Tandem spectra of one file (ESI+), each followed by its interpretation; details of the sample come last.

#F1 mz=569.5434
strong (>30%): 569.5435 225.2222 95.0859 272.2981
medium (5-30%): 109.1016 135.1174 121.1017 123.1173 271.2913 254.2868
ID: Low-mass fragments fit 135.1174 C10H15+, 123.1173 C9H15+, 121.1017 C9H13+, 109.1016 C8H13+, 95.0859 C7H11+. It comes off at 16.2 min.

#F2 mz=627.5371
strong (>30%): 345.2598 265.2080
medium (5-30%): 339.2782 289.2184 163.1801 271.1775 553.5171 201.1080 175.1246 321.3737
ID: The ion is C41H71O4+. A better scan would help confirm this. Much of the strong signal is not assigned to this ion. It comes off at 16.3 min.

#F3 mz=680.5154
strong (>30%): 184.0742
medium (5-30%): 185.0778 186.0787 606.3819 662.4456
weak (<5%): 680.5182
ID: Best ion formula, uncertain: C36H73NO8P+. The selected precursor is its M+2 isotope peak. Confidence 0.76. It comes off at 16.3 min.

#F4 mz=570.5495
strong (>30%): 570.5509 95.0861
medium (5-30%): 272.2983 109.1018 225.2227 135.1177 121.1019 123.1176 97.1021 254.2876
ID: Low-mass fragments fit 135.1177 C10H15+, 123.1176 C9H15+, 121.1019 C9H13+, 109.1018 C8H13+, 97.1021 C7H13+, 95.0861 C7H11+. It comes off at 16.3 min.

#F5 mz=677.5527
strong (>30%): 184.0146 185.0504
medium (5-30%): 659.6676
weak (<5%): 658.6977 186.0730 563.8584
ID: Best ion formula, uncertain: C45H73O4+. A better scan would help confirm this. It comes off at 16.4 min.

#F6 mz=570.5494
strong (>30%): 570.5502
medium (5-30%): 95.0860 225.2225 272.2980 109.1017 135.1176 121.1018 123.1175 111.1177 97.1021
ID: Best ion formula, uncertain: C35H72NO4+. A better scan would help confirm this. Confidence 0.51. It comes off at 16.4 min.
Assigned peaks: 570.5502: C35H72NO4+ (precursor); 225.2225: C15H29O+; 135.1176: C10H15+; 123.1175: C9H15+; 121.1018: C9H13+; 111.1177: C8H15+; 109.1017: C8H13+; 97.1021: C7H13+; 95.0860: C7H11+

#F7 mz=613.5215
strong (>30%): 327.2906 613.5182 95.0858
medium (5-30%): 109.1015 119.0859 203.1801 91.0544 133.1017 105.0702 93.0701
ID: Best ion formula, uncertain: C40H69O4+. It comes off at 16.4 min.
Assigned peaks: 613.5182: C40H69O4+ (precursor); 327.2906: C20H39O3+; 203.1801: C15H23+; 133.1017: C10H13+; 119.0859: C9H11+; 109.1015: C8H13+; 105.0702: C8H9+; 95.0858: C7H11+; 93.0701: C7H9+; 91.0544: C7H7+

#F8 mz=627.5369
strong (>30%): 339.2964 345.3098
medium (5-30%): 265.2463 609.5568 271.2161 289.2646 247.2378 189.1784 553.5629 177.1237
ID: Best ion formula, uncertain: C41H71O4+. A better scan would help confirm this. Much of the strong signal is not assigned to this ion. It comes off at 16.5 min.

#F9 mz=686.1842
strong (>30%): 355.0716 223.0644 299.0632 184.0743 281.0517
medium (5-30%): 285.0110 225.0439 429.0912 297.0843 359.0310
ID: No confident match or formula. It comes off at 16.5 min.

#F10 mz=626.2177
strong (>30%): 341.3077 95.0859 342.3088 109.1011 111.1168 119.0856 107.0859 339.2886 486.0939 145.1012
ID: Likely siloxane background ion. A better scan would help confirm this. Confidence 0.93. It comes off at 16.5 min.

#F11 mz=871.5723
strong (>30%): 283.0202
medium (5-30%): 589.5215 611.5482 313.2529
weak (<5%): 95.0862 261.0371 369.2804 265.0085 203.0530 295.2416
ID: Tentatively the lipid PI O-36:2 (C45H85O12P, [M+Na]+). Confidence 0.61. It comes off at 16.5 min.
Assigned peaks: 369.2804: C25H37O2+; 313.2529: C22H33O+; 283.0202: C6H13NaO9P+; 95.0862: C7H11+

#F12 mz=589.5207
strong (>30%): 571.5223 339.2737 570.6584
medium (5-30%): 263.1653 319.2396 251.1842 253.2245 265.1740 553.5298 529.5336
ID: The ion is C38H69O4+. A better scan would help confirm this. Much of the strong signal is not assigned to this ion. It comes off at 16.5 min.

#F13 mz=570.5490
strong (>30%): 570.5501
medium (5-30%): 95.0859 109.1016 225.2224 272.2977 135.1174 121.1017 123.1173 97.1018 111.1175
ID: Best ion formula, uncertain: C35H72NO4+. A better scan would help confirm this. Confidence 0.74. It comes off at 16.6 min.
Assigned peaks: 570.5501: C35H72NO4+ (precursor); 225.2224: C15H29O+; 135.1174: C10H15+; 123.1173: C9H15+; 121.1017: C9H13+; 111.1175: C8H15+; 109.1016: C8H13+; 97.1018: C7H13+; 95.0859: C7H11+

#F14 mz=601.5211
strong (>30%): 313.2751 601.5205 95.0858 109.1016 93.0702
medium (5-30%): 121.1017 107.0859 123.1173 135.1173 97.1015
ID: Best ion formula, uncertain: C39H69O4+. It comes off at 16.6 min.
Assigned peaks: 601.5205: C39H69O4+ (precursor); 313.2751: C19H37O3+; 135.1173: C10H15+; 123.1173: C9H15+; 121.1017: C9H13+; 109.1016: C8H13+; 107.0859: C8H11+; 97.1015: C7H13+; 95.0858: C7H11+; 93.0702: C7H9+

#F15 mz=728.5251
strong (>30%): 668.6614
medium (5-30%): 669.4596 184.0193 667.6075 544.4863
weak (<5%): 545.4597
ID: Best ion formula, uncertain: C38H76NNaO8P+. A better scan would help confirm this. Much of the strong signal is not assigned to this ion. It comes off at 16.6 min.

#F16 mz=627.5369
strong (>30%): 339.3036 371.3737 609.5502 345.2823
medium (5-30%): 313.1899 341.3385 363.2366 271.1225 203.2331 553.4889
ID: The ion is C41H71O4+. A better scan would help confirm this. Much of the strong signal is not assigned to this ion. It comes off at 16.7 min.

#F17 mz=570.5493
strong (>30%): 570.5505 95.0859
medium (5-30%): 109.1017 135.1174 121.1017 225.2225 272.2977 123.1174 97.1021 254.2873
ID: Best ion formula, uncertain: C35H72NO4+. A better scan would help confirm this. Confidence 0.65. It comes off at 16.7 min.
Assigned peaks: 570.5505: C35H72NO4+ (precursor); 225.2225: C15H29O+; 135.1174: C10H15+; 123.1174: C9H15+; 121.1017: C9H13+; 109.1017: C8H13+; 97.1021: C7H13+; 95.0859: C7H11+

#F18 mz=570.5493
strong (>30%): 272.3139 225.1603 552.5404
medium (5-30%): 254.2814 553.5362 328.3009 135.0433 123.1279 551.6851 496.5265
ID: Best ion formula, uncertain: C35H72NO4+. A better scan would help confirm this. Much of the strong signal is not assigned to this ion. It comes off at 16.7 min.

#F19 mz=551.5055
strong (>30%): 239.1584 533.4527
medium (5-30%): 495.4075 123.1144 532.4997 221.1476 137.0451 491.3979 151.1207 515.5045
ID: The ion is C35H67O4+. A better scan would help confirm this. Much of the strong signal is not assigned to this ion. It comes off at 16.7 min.

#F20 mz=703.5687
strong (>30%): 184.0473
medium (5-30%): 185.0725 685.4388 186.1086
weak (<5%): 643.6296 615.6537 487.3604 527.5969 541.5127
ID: Best ion formula, uncertain: C47H75O4+. A better scan would help confirm this. Much of the strong signal is not assigned to this ion. It comes off at 16.7 min.

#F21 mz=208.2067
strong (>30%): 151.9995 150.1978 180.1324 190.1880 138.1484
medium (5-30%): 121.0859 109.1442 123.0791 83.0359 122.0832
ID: Best ion formula, uncertain: C14H26N+. Much of the strong signal is not assigned to this ion. It comes off at 16.7 min.

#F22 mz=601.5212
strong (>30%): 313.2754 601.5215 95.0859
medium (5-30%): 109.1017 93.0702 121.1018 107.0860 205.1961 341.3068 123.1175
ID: Best ion formula, uncertain: C39H69O4+. It comes off at 16.8 min.
Assigned peaks: 601.5215: C39H69O4+ (precursor); 341.3068: C21H41O3+; 313.2754: C19H37O3+; 205.1961: C15H25+; 123.1175: C9H15+; 121.1018: C9H13+; 109.1017: C8H13+; 107.0860: C8H11+; 95.0859: C7H11+; 93.0702: C7H9+

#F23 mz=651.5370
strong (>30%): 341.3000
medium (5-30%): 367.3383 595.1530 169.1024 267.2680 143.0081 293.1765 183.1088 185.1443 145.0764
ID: The ion is C43H71O4+. A better scan would help confirm this. Much of the strong signal is not assigned to this ion. It comes off at 16.8 min.

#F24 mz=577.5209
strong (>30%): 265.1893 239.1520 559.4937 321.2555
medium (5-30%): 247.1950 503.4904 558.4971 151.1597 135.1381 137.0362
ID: Best ion formula, uncertain: C37H69O4+. A better scan would help confirm this. Much of the strong signal is not assigned to this ion. It comes off at 16.8 min.

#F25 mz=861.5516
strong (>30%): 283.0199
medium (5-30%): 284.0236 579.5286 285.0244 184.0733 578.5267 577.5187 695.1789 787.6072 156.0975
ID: Best ion formula, uncertain: C43H83NaO13P+. Class: Glycerophospholipids. Confidence 0.66. It comes off at 16.8 min.
Assigned peaks: 577.5187: C35H70NaO4+; 283.0199: C6H13NaO9P+

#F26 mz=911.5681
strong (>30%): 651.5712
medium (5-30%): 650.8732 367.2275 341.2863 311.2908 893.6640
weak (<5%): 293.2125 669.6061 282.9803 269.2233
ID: The ion is C49H84O13P+. A better scan would help confirm this. It comes off at 16.9 min.

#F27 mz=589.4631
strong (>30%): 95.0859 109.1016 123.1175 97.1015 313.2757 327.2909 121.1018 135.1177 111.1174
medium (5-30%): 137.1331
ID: Ranked ion formulas (unconfirmed): C40H61O3+, score 0.71. Assuming C40H61O3+: main product ions: 327.2909 C20H39O3+, 313.2757 C19H37O3+, 137.1331 C10H17+, 135.1177 C10H15+, 123.1175 C9H15+, 121.1018 C9H13+, 111.1174 C8H15+, 109.1016 C8H13+, 97.1015 C7H13+, 95.0859 C7H11+. It comes off at 16.9 min.

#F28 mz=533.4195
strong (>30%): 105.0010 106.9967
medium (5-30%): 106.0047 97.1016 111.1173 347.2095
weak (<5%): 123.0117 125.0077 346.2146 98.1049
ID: Low-mass fragments fit 111.1173 C8H15+, 97.1016 C7H13+. It comes off at 16.9 min.

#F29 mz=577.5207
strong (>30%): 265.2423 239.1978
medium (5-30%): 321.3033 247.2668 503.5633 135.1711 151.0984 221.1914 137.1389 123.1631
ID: Best ion formula, uncertain: C37H69O4+. A better scan would help confirm this. Much of the strong signal is not assigned to this ion. It comes off at 16.9 min.

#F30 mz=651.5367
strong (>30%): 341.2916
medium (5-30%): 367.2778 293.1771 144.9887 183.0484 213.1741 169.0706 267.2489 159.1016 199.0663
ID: Best ion formula, uncertain: C43H71O4+. A better scan would help confirm this. Much of the strong signal is not assigned to this ion. It comes off at 16.9 min.

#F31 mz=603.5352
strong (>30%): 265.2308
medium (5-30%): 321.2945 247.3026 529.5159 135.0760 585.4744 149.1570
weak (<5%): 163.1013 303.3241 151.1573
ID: Best ion formula, uncertain: C39H71O4+. A better scan would help confirm this. Much of the strong signal is not assigned to this ion. It comes off at 17.0 min.

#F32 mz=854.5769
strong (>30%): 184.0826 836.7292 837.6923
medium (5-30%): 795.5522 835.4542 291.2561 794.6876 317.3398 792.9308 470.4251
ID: Best ion formula, uncertain: C43H85NO13P+. A better scan would help confirm this. It comes off at 17.0 min.

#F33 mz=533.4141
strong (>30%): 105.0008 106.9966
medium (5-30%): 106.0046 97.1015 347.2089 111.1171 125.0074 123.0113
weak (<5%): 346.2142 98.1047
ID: Low-mass fragments fit 111.1171 C8H15+, 97.1015 C7H13+. It comes off at 17.1 min.

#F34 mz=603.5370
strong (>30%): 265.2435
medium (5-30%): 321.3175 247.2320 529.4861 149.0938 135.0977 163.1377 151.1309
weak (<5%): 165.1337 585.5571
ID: Best ion formula, uncertain: C39H71O4+. Much of the strong signal is not assigned to this ion. It comes off at 17.1 min.

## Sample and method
Sample origin: Homo sapiens
Mass spectrometer: LTQ Orbitrap Velos
Run details: strain: HEK293T-ACE2; time: 24 h; material: cells; treatment: SARS-CoV-2 infection (USA-WA1/2020)
Study: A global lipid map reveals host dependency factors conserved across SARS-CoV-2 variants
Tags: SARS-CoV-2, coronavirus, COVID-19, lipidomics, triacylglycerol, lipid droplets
